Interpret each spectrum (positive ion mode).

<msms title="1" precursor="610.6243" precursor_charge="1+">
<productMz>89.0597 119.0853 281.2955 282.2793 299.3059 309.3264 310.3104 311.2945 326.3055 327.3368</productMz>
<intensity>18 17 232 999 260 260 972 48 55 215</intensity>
<ann>"" "" "C18H37N2+" "C18H36NO+" "C18H39N2O+" "C20H41N2+" "C20H40NO+" "C20H39O2+" "C20H40NO2+" "C20H43N2O+"</ann>
</msms>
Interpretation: Best ion formula, uncertain: C38H80N3O2+. Another ion of the same compound would help confirm this. Confidence 0.58. RT = 17.1 min

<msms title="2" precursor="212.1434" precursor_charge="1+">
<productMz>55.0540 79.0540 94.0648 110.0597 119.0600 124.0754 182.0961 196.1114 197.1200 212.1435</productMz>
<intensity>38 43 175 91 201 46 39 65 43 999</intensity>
<ann>"C4H7+" "C6H7+" "C6H8N+" "" "" "" "C13H12N+ (C2H6 lost)" "C14H14N+ (CH4 lost)" "C14H15N+•" "precursor"</ann>
</msms>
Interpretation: Best ion formula, uncertain: C15H18N+. Confidence 0.70. RT = 17.1 min

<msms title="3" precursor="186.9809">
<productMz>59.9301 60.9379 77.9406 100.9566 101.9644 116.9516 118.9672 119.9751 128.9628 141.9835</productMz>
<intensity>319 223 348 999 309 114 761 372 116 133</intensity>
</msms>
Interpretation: Reads as inorganic or metal-containing ion. Confidence 0.80. RT = 17.1 min

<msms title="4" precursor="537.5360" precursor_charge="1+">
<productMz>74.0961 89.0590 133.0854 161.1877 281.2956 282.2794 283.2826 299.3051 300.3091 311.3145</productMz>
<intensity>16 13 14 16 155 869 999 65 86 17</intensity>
<ann>"" "" "" "" "C18H37N2+" "C18H36NO+" "" "C18H39N2O+" "" ""</ann>
</msms>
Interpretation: Ion formula C34H69N2O2+; adduct and structure open. Likely class: Fatty Acyls. A better scan would help confirm this. Confidence 0.98. RT = 17.3 min

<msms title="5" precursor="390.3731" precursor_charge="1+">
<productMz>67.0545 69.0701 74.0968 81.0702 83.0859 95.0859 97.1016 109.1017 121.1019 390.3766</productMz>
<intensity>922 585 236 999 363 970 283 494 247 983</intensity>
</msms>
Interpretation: Ranked ion formulas (unconfirmed): C26H48NO+ 0.87. If right, neutral C26H47NO, [M+H]+. Under C26H48NO+: fragments: 121.1019 C9H13+, 109.1017 C8H13+, 97.1016 C7H13+, 95.0859 C7H11+, 83.0859 C6H11+, 81.0702 C6H9+, 74.0968 C4H12N+, 69.0701 C5H9+, 67.0545 C5H7+. RT = 17.2 min

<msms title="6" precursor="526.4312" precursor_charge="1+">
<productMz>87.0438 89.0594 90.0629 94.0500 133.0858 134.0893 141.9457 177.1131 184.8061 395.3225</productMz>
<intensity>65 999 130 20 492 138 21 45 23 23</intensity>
<ann>"C4H7O2+" "" "" "" "" "" "" "" "" ""</ann>
</msms>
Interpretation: Ion C27H60NO8+, likely [M+NH4]+ of C27H56O8; structure open. Likely class: Organooxygen compounds. Confidence 0.89. RT = 17.1 min.
Candidates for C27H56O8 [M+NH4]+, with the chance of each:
  CCCCCCCCCCCCCOCCOCCOCCOCCOCCOCCOCCO 0.18
  CCCCCCCCCCCC(C)OCCOCCOCCOCCOCCOCCOCCO (in silico) 0.06
  other 0.76

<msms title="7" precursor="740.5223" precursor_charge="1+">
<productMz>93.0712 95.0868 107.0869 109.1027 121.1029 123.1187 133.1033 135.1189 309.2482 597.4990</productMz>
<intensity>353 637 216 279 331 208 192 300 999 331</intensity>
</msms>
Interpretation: Ion formula C41H75NO8P+; adduct and structure open. RT = 17.1 min

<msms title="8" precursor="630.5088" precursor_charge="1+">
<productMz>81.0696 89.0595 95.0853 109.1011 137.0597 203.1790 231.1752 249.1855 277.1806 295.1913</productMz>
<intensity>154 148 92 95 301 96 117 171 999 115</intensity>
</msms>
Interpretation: Small ions: 137.0597 C8H9O2+, 109.1011 C8H13+, 95.0853 C7H11+, 89.0595 C4H9O2+, 81.0696 C6H9+. RT = 17.2 min

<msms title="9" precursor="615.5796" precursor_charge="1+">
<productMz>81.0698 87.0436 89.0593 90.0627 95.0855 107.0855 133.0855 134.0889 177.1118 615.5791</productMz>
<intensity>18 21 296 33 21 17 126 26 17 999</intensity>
<ann>"C6H9+" "C4H7O2+" "" "" "C7H11+" "C8H11+" "" "" "" "precursor"</ann>
</msms>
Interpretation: [M+Na]+ of C38H76N2O2; a weak lead is CCCCCCCCCCCCCCCCCC(=O)NCCNC(=O)CCCCCCCCCCCCCCCCC or something close to it. Another ion of the same compound would help confirm this. Confidence 0.65. RT = 17.0 min

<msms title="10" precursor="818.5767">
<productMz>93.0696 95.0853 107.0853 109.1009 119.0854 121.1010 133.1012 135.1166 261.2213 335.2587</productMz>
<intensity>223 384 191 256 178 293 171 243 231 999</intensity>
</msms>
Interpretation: Small ions: 135.1166 C10H15+, 133.1012 C10H13+, 121.1010 C9H13+, 119.0854 C9H11+, 109.1009 C8H13+, 107.0853 C8H11+, 95.0853 C7H11+, 93.0696 C7H9+. RT = 17.3 min

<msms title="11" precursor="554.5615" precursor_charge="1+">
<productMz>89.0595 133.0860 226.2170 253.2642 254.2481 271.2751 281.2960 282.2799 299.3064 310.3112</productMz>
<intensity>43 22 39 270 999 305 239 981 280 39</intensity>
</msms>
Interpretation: Best ion formula, uncertain: C34H72N3O2+. Another ion of the same compound would help confirm this. RT = 17.0 min

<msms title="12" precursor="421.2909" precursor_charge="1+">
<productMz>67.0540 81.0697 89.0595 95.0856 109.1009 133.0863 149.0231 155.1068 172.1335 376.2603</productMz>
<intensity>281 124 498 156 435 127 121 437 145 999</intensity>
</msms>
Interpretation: Small ions: 172.1335 C9H18NO2+, 155.1068 C9H15O2+, 133.0863 C6H13O3+, 109.1009 C8H13+, 95.0856 C7H11+, 89.0595 C4H9O2+, 81.0697 C6H9+, 67.0540 C5H7+. Commonly read as 89.0595 (polyethylene glycol unit), though other structures fit. RT = 17.0 min

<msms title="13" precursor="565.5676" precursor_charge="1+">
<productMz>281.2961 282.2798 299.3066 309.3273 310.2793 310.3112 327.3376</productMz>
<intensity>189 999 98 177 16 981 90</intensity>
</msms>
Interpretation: Ion formula C36H73N2O2+; adduct and structure open. RT = 17.3 min

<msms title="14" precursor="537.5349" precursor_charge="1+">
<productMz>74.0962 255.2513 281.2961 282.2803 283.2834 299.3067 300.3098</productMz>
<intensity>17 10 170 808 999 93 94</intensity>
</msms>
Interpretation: Best ion formula, uncertain: C34H69N2O2+. A better scan would help confirm this. Some main peaks are unassigned, so the spectrum may be mixed. RT = 17.0 min

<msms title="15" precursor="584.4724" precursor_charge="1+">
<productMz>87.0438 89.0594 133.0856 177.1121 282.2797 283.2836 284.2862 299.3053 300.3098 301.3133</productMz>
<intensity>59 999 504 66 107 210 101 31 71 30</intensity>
<ann>"C4H7O2+" "C4H9O2+" "C6H13O3+" "C8H17O4+" "C18H36NO+" "" "" "" "" ""</ann>
</msms>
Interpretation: [M+NH4]+ of C30H62O9; a weak lead is CCCCCCCCCCCCCCOCCOCCOCCOCCOCCOCCOCCOCCO or something close to it. Likely class: Organooxygen compounds. Confidence 0.58. RT = 17.3 min.
Candidates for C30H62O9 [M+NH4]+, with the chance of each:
  CCCCCCCCCCCCCCOCCOCCOCCOCCOCCOCCOCCOCCO 0.58
  CCCCCCCCCCCCOCC(C)OCC(C)OCCOCCOCCOCCOCCOCCO 0.06
  other 0.36

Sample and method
Source: Piper
Mass spectrometer: Orbitrap ID-X
Preparation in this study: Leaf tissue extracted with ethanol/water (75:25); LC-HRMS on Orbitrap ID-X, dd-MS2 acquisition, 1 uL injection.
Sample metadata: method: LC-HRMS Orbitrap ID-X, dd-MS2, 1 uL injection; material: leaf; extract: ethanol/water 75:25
Study: Piper Plants LC-HRMS Screening
Keywords: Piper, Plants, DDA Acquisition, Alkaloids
